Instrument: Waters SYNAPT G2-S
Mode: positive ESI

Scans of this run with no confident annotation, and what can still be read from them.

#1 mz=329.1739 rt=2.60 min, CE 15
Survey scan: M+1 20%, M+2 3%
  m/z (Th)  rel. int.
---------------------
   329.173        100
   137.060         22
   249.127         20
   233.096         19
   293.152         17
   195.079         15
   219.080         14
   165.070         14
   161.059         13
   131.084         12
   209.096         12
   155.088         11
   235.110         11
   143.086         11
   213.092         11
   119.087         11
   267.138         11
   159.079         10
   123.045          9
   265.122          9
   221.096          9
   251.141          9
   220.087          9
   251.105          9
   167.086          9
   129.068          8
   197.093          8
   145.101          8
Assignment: Best ion formula, uncertain: C20H25O4+.
Peak formulas, by exact mass: 119.087 C9H11+; 123.045 C7H7O2+; 131.084 C10H11+; 137.060 C8H9O2+; 143.086 C11H11+; 145.101 C11H13+; 161.059 C10H9O2+; 165.070 C13H9+; 167.086 C13H11+; 195.079 C14H11O+; 209.096 C15H13O+; 213.092 C14H13O2+; 233.096 C17H13O+ loss of C3H12O3; 235.110 C17H15O+ loss of C3H10O3; 249.127 C18H17O+ loss of C2H8O3; 251.105 C17H15O2+ loss of C3H10O2; 265.122 C18H17O2+ loss of C2H8O2; 267.138 C18H19O2+ loss of C2H6O2; 293.152 C20H21O2+ loss of 2 H2O; 329.173 precursor

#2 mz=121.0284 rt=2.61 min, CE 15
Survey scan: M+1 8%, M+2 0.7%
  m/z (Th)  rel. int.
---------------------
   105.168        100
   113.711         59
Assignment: Best ion formula, uncertain: C7H5O2+. Possibly formed in the source. Some main peaks are unassigned, so the spectrum may be mixed.

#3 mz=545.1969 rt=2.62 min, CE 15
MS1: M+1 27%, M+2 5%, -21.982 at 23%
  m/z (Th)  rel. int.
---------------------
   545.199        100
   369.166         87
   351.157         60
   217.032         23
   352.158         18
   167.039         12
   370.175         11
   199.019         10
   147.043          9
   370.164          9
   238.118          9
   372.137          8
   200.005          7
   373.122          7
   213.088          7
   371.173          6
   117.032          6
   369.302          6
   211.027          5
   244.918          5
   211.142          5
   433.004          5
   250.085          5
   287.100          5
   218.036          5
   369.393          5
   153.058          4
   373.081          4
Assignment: Best ion formula, uncertain: C26H34NaO11+.
Peak formulas, by exact mass: 117.032 C6H6NaO+; 147.043 C7H8NaO2+; 213.088 C12H14NaO2+; 217.032 C6H10NaO7+; 287.100 C9H19O10+; 369.166 C20H26NaO5+; 371.173 C18H27O8+; 545.199 precursor

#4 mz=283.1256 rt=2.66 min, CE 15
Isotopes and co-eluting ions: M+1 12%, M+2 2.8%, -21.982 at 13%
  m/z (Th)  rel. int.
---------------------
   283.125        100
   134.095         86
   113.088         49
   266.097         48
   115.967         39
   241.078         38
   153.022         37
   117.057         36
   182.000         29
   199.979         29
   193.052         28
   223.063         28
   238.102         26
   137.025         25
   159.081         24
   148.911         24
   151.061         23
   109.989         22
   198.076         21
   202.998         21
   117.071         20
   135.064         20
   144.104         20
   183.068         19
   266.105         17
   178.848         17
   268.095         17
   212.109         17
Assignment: Best ion formula, uncertain: C11H20N2NaO5+. This ion alone may not settle the call.

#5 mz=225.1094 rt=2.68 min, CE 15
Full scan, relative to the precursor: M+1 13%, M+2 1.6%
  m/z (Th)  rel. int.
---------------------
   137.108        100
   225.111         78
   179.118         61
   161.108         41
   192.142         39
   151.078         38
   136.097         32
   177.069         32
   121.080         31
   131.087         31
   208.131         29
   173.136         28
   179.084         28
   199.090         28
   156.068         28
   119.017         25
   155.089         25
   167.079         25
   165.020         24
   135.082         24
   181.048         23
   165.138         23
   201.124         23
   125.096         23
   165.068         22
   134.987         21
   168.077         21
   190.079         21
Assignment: Fragments with one fitting formula: 136.097 C5H14NO3+.

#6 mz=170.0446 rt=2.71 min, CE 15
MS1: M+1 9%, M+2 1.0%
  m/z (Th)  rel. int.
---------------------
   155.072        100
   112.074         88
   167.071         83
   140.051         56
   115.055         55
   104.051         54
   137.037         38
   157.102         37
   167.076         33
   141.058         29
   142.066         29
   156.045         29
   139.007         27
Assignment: Best ion formula, uncertain: C7H8NO4+. A better scan would help confirm this. Some main peaks are unassigned, so the spectrum may be mixed.

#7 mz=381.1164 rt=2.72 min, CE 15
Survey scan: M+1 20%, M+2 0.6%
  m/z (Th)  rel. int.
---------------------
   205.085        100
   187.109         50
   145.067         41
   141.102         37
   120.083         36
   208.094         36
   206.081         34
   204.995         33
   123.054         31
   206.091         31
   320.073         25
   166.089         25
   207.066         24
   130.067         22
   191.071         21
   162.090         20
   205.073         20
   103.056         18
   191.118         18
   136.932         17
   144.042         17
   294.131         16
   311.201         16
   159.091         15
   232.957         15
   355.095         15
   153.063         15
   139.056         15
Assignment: Best ion formula, uncertain: C18H21O9+. A better scan would help confirm this. Some main peaks are unassigned, so the spectrum may be mixed.

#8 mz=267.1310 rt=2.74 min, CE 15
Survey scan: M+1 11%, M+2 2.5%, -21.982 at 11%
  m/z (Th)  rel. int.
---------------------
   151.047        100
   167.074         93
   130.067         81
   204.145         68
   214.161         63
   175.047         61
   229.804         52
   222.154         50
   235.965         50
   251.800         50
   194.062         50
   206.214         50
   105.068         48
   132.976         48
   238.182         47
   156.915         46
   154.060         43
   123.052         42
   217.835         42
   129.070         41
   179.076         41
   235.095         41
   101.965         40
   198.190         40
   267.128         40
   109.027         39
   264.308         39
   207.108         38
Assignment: Best ion formula, uncertain: C11H20N2NaO4+. A better scan would help confirm this. Some main peaks are unassigned, so the spectrum may be mixed.
